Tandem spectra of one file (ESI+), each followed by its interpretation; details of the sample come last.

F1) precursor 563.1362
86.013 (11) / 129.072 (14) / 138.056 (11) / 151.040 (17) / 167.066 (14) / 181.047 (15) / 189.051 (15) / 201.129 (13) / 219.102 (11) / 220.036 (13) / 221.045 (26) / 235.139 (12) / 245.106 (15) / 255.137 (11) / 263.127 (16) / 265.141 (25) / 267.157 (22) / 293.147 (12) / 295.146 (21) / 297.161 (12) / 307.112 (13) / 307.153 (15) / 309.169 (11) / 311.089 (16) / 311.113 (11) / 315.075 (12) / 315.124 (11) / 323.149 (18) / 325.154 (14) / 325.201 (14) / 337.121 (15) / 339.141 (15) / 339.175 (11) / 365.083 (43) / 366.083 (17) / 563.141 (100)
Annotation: Low-mass fragments fit 138.056 C7H8NO2+. Formula: undetermined. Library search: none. RT = 3.1 min

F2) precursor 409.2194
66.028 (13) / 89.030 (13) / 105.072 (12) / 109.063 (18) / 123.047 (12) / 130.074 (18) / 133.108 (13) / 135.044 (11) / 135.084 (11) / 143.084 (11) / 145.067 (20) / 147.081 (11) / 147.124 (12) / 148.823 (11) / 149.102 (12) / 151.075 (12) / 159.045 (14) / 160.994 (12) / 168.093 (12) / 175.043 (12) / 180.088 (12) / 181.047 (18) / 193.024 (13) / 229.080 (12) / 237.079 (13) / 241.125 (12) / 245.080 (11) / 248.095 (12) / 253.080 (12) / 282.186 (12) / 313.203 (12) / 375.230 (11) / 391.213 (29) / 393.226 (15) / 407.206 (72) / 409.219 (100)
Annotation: Low-mass fragments fit 147.124 C5H15N4O+. Formula: undetermined. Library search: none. RT = 3.4 min

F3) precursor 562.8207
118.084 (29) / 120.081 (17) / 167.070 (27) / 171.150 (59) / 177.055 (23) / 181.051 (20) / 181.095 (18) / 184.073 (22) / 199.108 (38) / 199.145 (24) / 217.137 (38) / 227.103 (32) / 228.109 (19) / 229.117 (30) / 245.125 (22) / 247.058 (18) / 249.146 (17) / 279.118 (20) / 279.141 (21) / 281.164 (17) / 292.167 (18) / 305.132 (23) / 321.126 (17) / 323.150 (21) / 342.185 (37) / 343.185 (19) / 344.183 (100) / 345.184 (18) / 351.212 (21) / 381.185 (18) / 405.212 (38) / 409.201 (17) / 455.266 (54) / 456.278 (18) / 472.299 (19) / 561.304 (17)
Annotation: Low-mass fragments fit 171.150 C9H19N2O+, 120.081 C8H10N+. Formula: undetermined. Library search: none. RT = 3.7 min

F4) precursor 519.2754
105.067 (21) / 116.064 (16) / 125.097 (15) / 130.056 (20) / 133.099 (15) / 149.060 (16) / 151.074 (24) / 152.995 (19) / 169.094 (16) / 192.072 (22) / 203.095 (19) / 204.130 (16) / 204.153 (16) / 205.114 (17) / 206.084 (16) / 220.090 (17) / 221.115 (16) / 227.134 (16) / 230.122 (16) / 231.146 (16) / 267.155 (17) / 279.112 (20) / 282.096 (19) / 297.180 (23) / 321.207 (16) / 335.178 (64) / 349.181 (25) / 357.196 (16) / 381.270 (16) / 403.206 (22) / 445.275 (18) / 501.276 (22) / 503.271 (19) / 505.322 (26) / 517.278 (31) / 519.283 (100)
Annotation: Mass differences fit C2H2O3 to 445.275. Formula: undetermined. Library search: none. RT = 3.9 min

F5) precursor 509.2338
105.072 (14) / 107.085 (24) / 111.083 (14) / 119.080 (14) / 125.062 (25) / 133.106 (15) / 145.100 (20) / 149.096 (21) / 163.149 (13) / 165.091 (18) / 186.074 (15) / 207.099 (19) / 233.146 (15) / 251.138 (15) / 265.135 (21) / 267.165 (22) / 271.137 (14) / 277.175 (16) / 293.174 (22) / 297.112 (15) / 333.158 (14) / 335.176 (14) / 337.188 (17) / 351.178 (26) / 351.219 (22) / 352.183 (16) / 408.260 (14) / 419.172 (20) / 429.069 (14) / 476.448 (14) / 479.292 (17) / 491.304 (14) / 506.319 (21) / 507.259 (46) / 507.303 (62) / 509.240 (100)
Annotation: Low-mass fragments fit 163.149 C12H19+, 149.096 C10H13O+, 145.100 C11H13+, 107.085 C8H11+. Formula: undetermined. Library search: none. RT = 4.6 min

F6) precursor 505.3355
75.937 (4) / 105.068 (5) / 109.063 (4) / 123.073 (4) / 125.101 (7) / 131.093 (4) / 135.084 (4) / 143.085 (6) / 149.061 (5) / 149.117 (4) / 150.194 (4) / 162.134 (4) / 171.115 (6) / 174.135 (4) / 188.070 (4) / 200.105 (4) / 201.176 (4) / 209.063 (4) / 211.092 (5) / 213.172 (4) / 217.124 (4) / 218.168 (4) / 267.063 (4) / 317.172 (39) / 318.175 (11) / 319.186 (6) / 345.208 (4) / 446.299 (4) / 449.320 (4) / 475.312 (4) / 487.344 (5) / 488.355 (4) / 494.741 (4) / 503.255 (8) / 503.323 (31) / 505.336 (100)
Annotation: Low-mass fragments fit 149.117 C7H17O3+, 143.085 C11H11+. Formula: undetermined. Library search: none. RT = 5.1 min

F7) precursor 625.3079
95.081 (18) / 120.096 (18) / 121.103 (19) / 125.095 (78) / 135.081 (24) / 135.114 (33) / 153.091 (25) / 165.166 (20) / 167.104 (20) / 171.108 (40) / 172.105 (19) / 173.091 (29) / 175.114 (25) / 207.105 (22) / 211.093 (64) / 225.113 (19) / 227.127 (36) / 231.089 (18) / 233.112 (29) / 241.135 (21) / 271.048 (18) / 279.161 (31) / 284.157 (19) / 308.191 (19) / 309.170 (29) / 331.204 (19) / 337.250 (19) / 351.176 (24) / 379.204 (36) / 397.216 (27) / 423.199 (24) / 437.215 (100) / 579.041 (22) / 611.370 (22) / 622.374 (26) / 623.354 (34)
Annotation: Low-mass fragments fit 135.081 C9H11O+. Formula: undetermined. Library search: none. RT = 5.1 min

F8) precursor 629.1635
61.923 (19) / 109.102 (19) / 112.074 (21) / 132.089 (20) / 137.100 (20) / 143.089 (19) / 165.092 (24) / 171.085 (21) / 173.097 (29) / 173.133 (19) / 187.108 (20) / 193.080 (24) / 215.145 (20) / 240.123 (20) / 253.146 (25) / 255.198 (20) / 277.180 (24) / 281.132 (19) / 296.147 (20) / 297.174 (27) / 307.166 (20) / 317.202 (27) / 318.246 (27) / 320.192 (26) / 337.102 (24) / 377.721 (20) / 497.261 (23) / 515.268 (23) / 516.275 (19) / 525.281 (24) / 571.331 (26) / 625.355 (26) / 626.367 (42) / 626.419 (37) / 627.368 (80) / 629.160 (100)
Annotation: Low-mass fragments fit 173.133 C13H17+, 109.102 C8H13+. Formula: undetermined. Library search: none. RT = 5.5 min

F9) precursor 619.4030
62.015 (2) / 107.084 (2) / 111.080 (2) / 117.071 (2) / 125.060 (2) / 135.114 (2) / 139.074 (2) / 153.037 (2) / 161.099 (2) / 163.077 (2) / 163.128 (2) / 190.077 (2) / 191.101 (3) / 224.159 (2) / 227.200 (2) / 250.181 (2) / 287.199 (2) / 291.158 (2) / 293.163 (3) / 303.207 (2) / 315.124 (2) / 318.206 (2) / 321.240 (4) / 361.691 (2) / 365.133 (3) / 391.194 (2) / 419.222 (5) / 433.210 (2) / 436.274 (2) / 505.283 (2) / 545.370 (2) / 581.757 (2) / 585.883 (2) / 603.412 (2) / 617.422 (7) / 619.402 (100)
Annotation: Low-mass fragments fit 125.060 C7H9O2+, 117.071 C9H9+. Formula: undetermined. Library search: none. RT = 5.9 min

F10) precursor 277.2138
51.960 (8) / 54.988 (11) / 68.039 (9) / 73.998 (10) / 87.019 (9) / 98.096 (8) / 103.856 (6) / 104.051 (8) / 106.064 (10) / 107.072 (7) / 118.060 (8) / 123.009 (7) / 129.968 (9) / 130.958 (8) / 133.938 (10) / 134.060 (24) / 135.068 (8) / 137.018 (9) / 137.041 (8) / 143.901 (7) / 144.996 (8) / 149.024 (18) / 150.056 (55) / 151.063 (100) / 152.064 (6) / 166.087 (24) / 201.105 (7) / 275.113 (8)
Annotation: Low-mass fragments fit 98.096 C6H12N+. Formula: undetermined. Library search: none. RT = 6.8 min

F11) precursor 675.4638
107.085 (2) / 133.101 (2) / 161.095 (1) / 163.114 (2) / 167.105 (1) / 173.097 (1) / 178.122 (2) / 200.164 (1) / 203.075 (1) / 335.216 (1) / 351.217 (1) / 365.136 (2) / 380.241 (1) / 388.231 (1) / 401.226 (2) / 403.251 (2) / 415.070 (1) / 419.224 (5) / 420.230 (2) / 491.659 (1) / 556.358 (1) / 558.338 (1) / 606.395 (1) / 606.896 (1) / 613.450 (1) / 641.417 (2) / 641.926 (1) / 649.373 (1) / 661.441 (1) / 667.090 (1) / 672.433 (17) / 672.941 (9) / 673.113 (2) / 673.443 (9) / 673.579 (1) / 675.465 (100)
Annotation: Low-mass fragments fit 133.101 C10H13+, 107.085 C8H11+. Formula: undetermined. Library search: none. RT = 7.1 min

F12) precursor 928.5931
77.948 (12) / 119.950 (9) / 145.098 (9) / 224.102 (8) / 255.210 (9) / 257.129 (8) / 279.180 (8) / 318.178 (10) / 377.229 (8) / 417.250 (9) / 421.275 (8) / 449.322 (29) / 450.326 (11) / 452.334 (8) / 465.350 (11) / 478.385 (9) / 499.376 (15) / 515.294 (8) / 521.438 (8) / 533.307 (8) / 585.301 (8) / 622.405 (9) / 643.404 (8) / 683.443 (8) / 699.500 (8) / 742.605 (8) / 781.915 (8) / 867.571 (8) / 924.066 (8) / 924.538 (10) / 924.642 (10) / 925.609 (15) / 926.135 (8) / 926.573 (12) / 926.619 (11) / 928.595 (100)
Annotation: Best ion formula, uncertain: C49H87NO13P+. RT = 7.4 min.
Peaks: 255.210 = C19H27+; 257.129 = C13H22O3P+; 279.180 = C13H27O6+; 417.250 = C21H37O8+; 421.275 = C28H37O3+; 449.322 = C34H41+; 585.301 = C26H50O12P+; 622.405 = C31H61NO9P+; 867.571 = C48H84O11P+ (CH3NO2 lost); 928.595 = precursor

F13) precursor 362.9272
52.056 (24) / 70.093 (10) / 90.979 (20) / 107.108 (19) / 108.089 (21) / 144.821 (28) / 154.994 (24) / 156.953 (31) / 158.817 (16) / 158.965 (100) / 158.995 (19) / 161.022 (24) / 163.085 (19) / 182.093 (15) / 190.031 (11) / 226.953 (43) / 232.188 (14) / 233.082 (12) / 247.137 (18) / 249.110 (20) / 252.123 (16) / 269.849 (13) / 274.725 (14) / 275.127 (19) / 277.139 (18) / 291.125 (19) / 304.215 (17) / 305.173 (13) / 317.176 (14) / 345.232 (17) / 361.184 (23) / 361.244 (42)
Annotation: Best ion formula, uncertain: C11H6Cl3N4O2S+. Much of the strong signal is not assigned to this ion. RT = 9.1 min

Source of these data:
Study organism: Homo sapiens
Acquired on: maXis
Preparation in this study: Swabs of laptop surface extracted and analysed by LC-MS/MS on a Bruker maXis instrument.
Study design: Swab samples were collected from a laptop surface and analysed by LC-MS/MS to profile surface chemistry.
Setting: laptop surface
Material: laptop surface swab
Study: laptop v3
Accession: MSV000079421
